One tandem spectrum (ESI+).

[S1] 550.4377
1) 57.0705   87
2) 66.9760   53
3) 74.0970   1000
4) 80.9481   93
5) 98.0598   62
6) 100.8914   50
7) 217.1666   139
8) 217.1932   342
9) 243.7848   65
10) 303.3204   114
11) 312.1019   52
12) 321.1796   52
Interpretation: Low-mass fragments fit 98.0598 C5H8NO+, 74.0970 C4H12N+. Elutes at 682 s.

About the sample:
Source given for the study: environmental samples
Acquired on: Q Exactive
Method: LC-MS/MS positive mode, Q Exactive
Material: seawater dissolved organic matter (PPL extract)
Setting: shipboard incubation experiment
Project: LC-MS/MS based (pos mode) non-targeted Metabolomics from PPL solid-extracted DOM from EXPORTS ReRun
